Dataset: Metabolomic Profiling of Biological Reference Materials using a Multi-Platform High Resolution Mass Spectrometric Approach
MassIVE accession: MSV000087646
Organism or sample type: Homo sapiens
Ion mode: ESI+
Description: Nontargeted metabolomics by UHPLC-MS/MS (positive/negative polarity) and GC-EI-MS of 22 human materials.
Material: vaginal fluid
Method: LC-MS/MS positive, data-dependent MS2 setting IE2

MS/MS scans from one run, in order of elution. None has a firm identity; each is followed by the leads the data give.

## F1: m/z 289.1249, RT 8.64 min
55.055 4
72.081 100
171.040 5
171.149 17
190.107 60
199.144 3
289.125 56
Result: Low-mass fragments fit 72.081 C4H10N+. No formula scored well. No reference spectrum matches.

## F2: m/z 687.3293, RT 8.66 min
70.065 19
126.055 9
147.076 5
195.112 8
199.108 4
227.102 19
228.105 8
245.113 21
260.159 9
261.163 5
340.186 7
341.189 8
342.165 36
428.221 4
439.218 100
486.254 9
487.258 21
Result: Low-mass fragments fit 147.076 C5H11N2O3+, 126.055 C6H8NO2+, 70.065 C4H8N+. No formula scored well. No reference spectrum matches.

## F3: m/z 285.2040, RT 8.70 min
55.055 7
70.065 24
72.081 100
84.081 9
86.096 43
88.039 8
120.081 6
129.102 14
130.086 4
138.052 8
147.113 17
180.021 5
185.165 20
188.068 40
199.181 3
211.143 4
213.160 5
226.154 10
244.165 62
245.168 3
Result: Low-mass fragments fit 120.081 C8H10N+, 86.096 C5H12N+, 84.081 C5H10N+, 72.081 C4H10N+, 70.065 C4H8N+, 55.055 C4H7+. No formula scored well. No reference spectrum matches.

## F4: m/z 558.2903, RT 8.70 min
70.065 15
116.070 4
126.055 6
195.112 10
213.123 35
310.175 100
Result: Low-mass fragments fit 126.055 C6H8NO2+, 70.065 C4H8N+. No formula scored well. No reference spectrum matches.

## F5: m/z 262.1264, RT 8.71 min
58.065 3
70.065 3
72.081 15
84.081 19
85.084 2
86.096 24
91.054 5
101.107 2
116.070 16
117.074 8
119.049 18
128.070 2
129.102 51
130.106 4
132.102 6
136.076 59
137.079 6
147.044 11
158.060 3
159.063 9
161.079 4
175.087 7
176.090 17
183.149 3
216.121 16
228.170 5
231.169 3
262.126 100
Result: Ion formula probably C14H17N2O3+. The selected precursor is its M+1 isotope peak. Confidence 0.56.

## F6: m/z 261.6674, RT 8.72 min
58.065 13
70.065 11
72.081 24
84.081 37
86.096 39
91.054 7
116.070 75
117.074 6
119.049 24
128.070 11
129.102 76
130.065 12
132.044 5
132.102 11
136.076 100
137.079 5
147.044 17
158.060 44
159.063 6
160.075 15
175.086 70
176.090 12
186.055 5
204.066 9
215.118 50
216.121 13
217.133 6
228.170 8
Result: Low-mass fragments fit 58.065 C3H8N+. No formula scored well. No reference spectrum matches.

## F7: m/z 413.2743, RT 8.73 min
70.065 54 C4H8N+
72.081 3
86.096 20 C5H12N+
141.102 3
143.117 10 C7H15N2O+
157.097 30 C7H13N2O2+
185.092 27 C8H13N2O3+
187.108 100 C8H15N2O3+
199.180 15 C11H23N2O+
213.122 5 C10H17N2O3+
229.154 14 C11H21N2O3+
282.145 3
326.208 7 C16H28N3O4+ (loss of C4H9NO)
327.694 4
328.196 3
Result: [M+H]+ of C20H36N4O5; a weak lead is CCC(C)C(NC(=O)C(N)CC(C)C)C(=O)N1CCCC1C(=O)NC(C)C(=O)O or something close to it. Confidence 0.52.
Possible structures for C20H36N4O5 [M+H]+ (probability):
CCC(C)C(NC(=O)C(N)CC(C)C)C(=O)N1CCCC1C(=O)NC(C)C(=O)O 0.18
CCC(C)C(N)C(=O)NC(C(=O)N1CCCC1C(=O)NC(C)C(=O)O)C(C)CC (in silico) 0.06
something else 0.76

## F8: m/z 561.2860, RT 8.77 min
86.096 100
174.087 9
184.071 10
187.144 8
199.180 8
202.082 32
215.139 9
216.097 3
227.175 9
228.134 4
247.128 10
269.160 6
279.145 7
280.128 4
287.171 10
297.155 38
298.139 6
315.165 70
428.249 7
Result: Low-mass fragments fit 174.087 C6H12N3O3+, 86.096 C5H12N+. Formula candidates: C23H41N6O10+, score 0.08. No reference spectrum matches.

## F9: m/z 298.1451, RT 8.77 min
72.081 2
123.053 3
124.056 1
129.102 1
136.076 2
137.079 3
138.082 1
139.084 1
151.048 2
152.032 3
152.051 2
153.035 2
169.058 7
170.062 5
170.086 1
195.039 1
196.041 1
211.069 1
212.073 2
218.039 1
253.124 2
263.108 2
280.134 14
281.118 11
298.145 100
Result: Mass differences fit NH3 to 281.118, H2O to 280.134, H2O + NH3 to 263.108, CH3NO to 253.124. Low-mass fragments fit 136.076 C8H10NO+, 72.081 C4H10N+. No formula scored well. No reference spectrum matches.

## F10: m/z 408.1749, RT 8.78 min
70.065 4 C4H8N+
86.096 60 C5H12N+
116.070 24 C5H10NO2+
120.081 53 C8H10N+
136.076 27 C8H10NO+
148.060 8 C5H10NO4+
199.180 7
233.164 100 C14H21N2O+
261.163 17
279.134 4
Result: Ion C19H26N3O7+, likely [M+H]+ of C19H25N3O7; structure open. A better scan would help confirm this. Confidence 0.74.
Possible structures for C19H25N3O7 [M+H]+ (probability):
NC(CCC(=O)NC(Cc1ccc(O)cc1)C(=O)N1CCCC1C(=O)O)C(=O)O (in silico) 0.09
Tyr-Glu-Pro, NC(Cc1ccc(O)cc1)C(=O)NC(CCC(=O)O)C(=O)N1CCCC1C(=O)O 0.03
something else 0.88

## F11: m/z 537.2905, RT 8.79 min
70.065 7 C4H8N+
111.080 6 C7H11O+
116.070 54 C5H10NO2+
120.081 26 C8H10N+
129.066 4 C5H9N2O2+
129.102 3
147.076 3
257.149 21 C12H21N2O4+
263.138 100 C14H19N2O3+
275.160 4
466.264 5
537.298 14
Result: Ion formula probably C26H41N4O8+. Confidence 0.61.

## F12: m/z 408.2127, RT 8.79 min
70.065 4
86.096 58 C5H12N+
116.070 21 C5H10NO2+
120.081 58 C8H10N+
136.076 24 C8H10NO+
148.060 9 C5H10NO4+
199.180 6 C11H23N2O+
233.164 100 C14H21N2O+
261.164 17
Result: Ion C20H30N3O6+, likely [M+H]+ of C20H29N3O6; structure open. Likely class: Polypeptides. Confidence 0.97.
Possible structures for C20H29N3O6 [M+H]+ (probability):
Leu-Phe-Glu, CC(C)CC(N)C(=O)NC(Cc1ccccc1)C(=O)NC(CCC(=O)O)C(=O)O 0.28
Ile-Phe-Glu, CCC(C)C(N)C(=O)NC(Cc1ccccc1)C(=O)NC(CCC(=O)O)C(=O)O 0.17
something else 0.55

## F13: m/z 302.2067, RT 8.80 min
72.081 5 C4H10N+
86.096 59 C5H12N+
118.086 5 C5H12NO2+
157.133 100 C8H17N2O+
185.128 41 C9H17N2O2+
189.123 11 C8H17N2O3+
Result: [M+H]+ of C14H27N3O4; a weak lead is Ala-Ile-Val, CCC(C)C(NC(=O)C(C)N)C(=O)NC(C(=O)O)C(C)C or something close to it. Confidence 0.59.
Possible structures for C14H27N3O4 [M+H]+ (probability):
Ala-Ile-Val, CCC(C)C(NC(=O)C(C)N)C(=O)NC(C(=O)O)C(C)C 0.59
Ala-Leu-Val, CC(C)CC(NC(=O)C(C)N)C(=O)NC(C(=O)O)C(C)C 0.06
something else 0.35

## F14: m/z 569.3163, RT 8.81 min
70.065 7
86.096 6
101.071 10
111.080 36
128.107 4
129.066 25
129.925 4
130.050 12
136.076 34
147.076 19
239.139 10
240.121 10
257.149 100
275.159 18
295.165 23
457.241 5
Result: Low-mass fragments fit 147.076 C5H11N2O3+, 136.076 C8H10NO+, 130.050 C5H8NO3+, 129.066 C5H9N2O2+, 111.080 C7H11O+, 101.071 C4H9N2O+, 86.096 C5H12N+, 70.065 C4H8N+. Formula candidates: C27H45N4O9+, score 0.40. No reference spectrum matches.

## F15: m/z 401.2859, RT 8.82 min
60.056 2
70.065 14 C4H8N+
72.081 5 C4H10N+
86.096 12 C5H12N+
89.060 5
112.087 2 C5H10N3+
115.087 2 C5H11N2O+
116.070 3 C5H10NO2+
120.081 2 C8H10N+
129.102 2 C6H13N2O+
133.086 5
147.113 2 C6H15N2O2+
157.108 3 C6H13N4O+
169.133 3 C9H17N2O+
185.165 2 C10H21N2O+
189.123 1 C8H17N2O3+
211.156 7 C10H19N4O+
213.159 1
229.155 1 C11H21N2O3+
239.150 2 C11H19N4O2+
253.165 7 C12H21N4O2+
254.069 2
260.196 2 C12H26N3O3+
270.191 3
271.175 4
288.202 25 C12H26N5O3+
384.261 6 C18H34N5O4+ (loss of NH3)
401.286 100 precursor
Result: [M+H]+ of C18H36N6O4; a weak lead is Ile-Arg-Leu, CCC(C)C(N)C(=O)NC(CCCN=C(N)N)C(=O)NC(CC(C)C)C(=O)O or something close to it. Confidence 0.52.
